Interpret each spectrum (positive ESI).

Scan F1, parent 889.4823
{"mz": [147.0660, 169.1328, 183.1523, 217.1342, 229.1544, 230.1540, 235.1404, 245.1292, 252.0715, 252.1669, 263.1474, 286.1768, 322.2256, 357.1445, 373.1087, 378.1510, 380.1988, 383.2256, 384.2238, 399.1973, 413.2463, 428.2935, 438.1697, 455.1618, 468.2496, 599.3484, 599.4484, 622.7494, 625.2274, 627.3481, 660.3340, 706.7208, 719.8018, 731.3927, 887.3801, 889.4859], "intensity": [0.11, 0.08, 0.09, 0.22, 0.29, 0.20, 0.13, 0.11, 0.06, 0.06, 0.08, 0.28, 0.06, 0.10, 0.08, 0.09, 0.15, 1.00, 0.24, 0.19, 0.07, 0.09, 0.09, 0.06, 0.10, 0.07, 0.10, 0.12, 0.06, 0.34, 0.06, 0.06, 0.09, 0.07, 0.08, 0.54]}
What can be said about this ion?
Tentatively CCC(C)C(NC(=O)C1CCCN1C(=O)CNC(=O)C1CCCN1C(=O)C(Cc1ccccc1)NC(=O)C1CCCN1C(=O)C(Cc1ccc(O)cc1)NC(=O)C(N)C(C)C)C(=O)O or a related isomer (C46H64N8O10, [M+H]+). Class: Carboxylic acids and derivatives. This scan alone may not settle the call. Estimated probability 0.50. tR 3.6 min.
Possible structures for C46H64N8O10 [M+H]+ (probability): CCC(C)C(NC(=O)C1CCCN1C(=O)CNC(=O)C1CCCN1C(=O)C(Cc1ccccc1)NC(=O)C1CCCN1C(=O)C(Cc1ccc(O)cc1)NC(=O)C(N)C(C)C)C(=O)O (0.34); something else (0.66)
Assigned peaks: 169.1328: C9H17N2O+; 217.1342: C13H17N2O+; 229.1544: C11H21N2O3+; 230.1540: C15H20NO+; 889.4859: precursor

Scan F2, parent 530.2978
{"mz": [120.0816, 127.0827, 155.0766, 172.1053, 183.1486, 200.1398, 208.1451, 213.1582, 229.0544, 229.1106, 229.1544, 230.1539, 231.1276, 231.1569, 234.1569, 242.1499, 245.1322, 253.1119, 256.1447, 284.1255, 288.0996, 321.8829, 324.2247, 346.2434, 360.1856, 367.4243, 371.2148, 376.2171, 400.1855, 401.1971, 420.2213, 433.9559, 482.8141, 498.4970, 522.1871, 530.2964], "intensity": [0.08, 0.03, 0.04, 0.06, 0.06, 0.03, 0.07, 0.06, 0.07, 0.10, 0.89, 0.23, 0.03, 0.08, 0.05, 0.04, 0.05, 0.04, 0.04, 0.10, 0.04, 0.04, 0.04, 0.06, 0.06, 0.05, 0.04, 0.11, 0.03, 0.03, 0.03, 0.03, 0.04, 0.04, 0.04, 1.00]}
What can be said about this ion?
Tentatively CCC(C)C(NC(=O)C1CCCN1C(=O)CNC(=O)C1CCCN1C(=O)C(N)Cc1ccccc1)C(=O)O or a related isomer (C27H39N5O6, [M+H]+). Class: Polypeptides. This scan alone may not settle the call. Estimated probability 0.52. tR 3.3 min.
Possible structures for C27H39N5O6 [M+H]+ (probability): CCC(C)C(NC(=O)C1CCCN1C(=O)CNC(=O)C1CCCN1C(=O)C(N)Cc1ccccc1)C(=O)O (0.33); CC(C)CC(NC(=O)C1CCCN1C(=O)CNC(=O)C1CCCN1C(=O)C(N)Cc1ccccc1)C(=O)O (in silico) (0.07); CCC(C)C(NC(=O)C1CCCN1C(=O)C(Cc1ccccc1)NC(=O)C1CCCN1C(=O)CN)C(=O)O (0.03); something else (0.57)
Assigned peaks: 120.0816: C8H10N+; 183.1486: C10H19N2O+; 213.1582: C11H21N2O2+; 229.0544: C7H9N4O5+; 229.1544: C11H21N2O3+; 230.1539: C15H20NO+; 242.1499: C11H20N3O3+; 245.1322: C19H17+; 253.1119: C7H17N4O6+; 346.2434: C15H32N5O4+ (C12H8O2 lost); 360.1856: C14H26N5O6+ (C13H14 lost); 371.2148: C18H31N2O6+ (C9H9N3 lost); 376.2171: C15H30N5O6+ (C12H10 lost); 530.2964: precursor

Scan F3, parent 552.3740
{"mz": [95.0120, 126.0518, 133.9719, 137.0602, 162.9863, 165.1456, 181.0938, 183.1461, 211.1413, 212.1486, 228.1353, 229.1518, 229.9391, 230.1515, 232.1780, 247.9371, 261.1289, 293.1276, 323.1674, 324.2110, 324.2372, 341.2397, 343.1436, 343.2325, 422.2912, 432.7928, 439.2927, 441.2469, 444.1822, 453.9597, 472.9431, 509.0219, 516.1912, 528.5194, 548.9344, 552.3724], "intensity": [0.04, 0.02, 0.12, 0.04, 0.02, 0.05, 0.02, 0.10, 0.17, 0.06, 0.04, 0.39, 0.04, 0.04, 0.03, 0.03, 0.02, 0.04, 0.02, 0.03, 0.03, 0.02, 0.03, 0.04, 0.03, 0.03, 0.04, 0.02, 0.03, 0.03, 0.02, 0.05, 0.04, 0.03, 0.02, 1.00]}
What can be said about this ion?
Ion formula probably C28H50N5O6+. Estimated probability 0.58. tR 3.5 min.
Possible structures for C28H49N5O6 [M+H]+ (probability): CCC(C)C(N)C(=O)N1CCCC1C(=O)NC(C(=O)N1CCCC1C(=O)NC(C(=O)O)C(C)CC)C(C)CC (in silico) (0.16); something else (0.84)
Assigned peaks: 95.0120: C5H3O2+; 133.9719: C2NO6+; 137.0602: C8H9O2+; 212.1486: C9H18N5O+; 261.1289: C19H17O+; 293.1276: C18H17N2O2+; 323.1674: C15H23N4O4+; 324.2110: C13H30N3O6+; 343.2325: C16H31N4O4+; 552.3724: precursor

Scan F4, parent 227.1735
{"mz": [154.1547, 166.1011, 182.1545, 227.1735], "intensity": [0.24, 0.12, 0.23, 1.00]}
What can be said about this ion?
The ion is C12H23N2O2+. This scan alone may not settle the call. tR 3.3 min.

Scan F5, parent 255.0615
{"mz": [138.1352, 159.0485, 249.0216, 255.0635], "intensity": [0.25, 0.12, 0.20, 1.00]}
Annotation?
The ion is C15H11O4+. This scan alone may not settle the call. tR 3.4 min.

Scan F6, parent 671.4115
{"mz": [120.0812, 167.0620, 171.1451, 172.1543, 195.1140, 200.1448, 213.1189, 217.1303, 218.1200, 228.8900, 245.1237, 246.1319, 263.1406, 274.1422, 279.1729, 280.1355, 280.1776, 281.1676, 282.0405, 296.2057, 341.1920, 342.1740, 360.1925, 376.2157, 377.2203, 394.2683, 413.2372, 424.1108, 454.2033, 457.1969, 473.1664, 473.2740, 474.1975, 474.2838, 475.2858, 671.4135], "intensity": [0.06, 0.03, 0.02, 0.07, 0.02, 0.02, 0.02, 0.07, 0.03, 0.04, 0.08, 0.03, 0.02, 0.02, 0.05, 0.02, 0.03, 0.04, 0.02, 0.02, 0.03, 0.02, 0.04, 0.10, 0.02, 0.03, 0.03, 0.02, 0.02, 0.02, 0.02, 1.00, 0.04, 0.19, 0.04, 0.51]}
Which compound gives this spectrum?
Tentatively CC(C)CC(NC(=O)C(Cc1ccccc1)NC(=O)C1CCCN1C(=O)C1CCCN1C(=O)C(NC(=O)C(N)C(C)C)C(C)C)C(=O)O or a related isomer (C35H54N6O7, [M+H]+). Class: Polypeptides. Estimated probability 0.55. tR 3.6 min.
Possible structures for C35H54N6O7 [M+H]+ (probability): CC(C)CC(NC(=O)C(Cc1ccccc1)NC(=O)C1CCCN1C(=O)C1CCCN1C(=O)C(NC(=O)C(N)C(C)C)C(C)C)C(=O)O (0.55); CCC(C)C(NC(=O)C(Cc1ccccc1)NC(=O)C1CCCN1C(=O)C1CCCN1C(=O)C(NC(=O)C(N)C(C)C)C(C)C)C(=O)O (in silico) (0.05); something else (0.40)
Assigned peaks: 120.0812: C8H10N+; 172.1543: C7H18N5+; 245.1237: C9H17N4O4+; 279.1729: C20H23O+; 474.1975: C22H28N5O7+ (C13H27N lost); 474.2838: C27H40NO6+ (C8H15N5O lost); 671.4135: precursor

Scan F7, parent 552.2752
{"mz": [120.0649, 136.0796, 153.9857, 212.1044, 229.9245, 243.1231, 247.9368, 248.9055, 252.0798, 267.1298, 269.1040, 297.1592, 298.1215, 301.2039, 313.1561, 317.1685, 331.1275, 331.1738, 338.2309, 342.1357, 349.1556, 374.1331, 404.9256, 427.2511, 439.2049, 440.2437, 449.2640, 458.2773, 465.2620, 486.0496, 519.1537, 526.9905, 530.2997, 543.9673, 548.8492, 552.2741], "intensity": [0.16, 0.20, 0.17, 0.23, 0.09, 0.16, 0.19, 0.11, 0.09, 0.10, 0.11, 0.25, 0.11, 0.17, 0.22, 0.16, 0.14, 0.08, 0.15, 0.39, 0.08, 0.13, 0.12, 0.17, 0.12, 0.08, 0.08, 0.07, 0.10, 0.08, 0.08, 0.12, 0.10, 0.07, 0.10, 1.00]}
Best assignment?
Ion C27H39N5NaO6+, likely [M+Na]+ of C27H39N5O6; structure open. This scan alone may not settle the call. Estimated probability 0.78. tR 3.2 min.
Possible structures for C27H39N5O6 [M+Na]+ (probability): CCC(C)C(NC(=O)C1CCCN1C(=O)C(Cc1ccccc1)NC(=O)C1CCCN1C(=O)CN)C(=O)O (0.35); CC(C)CC(NC(=O)C1CCCN1C(=O)C(Cc1ccccc1)NC(=O)C1CCCN1C(=O)CN)C(=O)O (0.08); something else (0.57)
Assigned peaks: 120.0649: C4H10NO3+; 301.2039: C17H25N4O+; 552.2741: precursor

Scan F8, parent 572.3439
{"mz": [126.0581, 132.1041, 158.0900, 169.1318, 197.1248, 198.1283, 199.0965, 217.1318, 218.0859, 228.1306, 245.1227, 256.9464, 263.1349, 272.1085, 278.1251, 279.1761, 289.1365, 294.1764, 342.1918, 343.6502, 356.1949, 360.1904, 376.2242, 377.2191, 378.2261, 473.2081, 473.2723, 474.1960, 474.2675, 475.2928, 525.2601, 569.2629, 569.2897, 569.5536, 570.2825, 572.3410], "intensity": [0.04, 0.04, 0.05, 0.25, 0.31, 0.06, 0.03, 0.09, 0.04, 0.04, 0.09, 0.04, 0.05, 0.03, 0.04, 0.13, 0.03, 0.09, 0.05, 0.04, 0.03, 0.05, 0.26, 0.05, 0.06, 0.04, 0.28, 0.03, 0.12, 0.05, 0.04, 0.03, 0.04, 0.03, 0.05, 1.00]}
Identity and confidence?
Tentatively CC(C)CC(NC(=O)C(Cc1ccccc1)NC(=O)C1CCCN1C(=O)C1CCCN1C(=O)C(N)C(C)C)C(=O)O or a related isomer (C30H45N5O6, [M+H]+). This scan alone may not settle the call. Estimated probability 0.51. tR 3.3 min.
Possible structures for C30H45N5O6 [M+H]+ (probability): CC(C)CC(NC(=O)C(Cc1ccccc1)NC(=O)C1CCCN1C(=O)C1CCCN1C(=O)C(N)C(C)C)C(=O)O (0.24); something else (0.76)
Assigned peaks: 158.0900: C6H12N3O2+; 169.1318: C9H17N2O+; 197.1248: C5H17N4O4+; 217.1318: C13H17N2O+; 218.0859: C6H12N5O4+; 228.1306: C5H18N5O5+; 245.1227: C9H17N4O4+; 263.1349: C9H19N4O5+; 272.1085: C19H14NO+; 289.1365: C12H21N2O6+; 294.1764: C10H24N5O5+; 473.2723: C25H37N4O5+ (C5H9NO lost); 474.2675: C24H36N5O5+ (C6H10O lost); 475.2928: C25H39N4O5+ (C5H7NO lost); 572.3410: precursor

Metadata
Organism: Staphylococcus aureus
Instrument: maXis
Clinical group: atopic dermatitis
Material: bacterial isolate extract
Extract: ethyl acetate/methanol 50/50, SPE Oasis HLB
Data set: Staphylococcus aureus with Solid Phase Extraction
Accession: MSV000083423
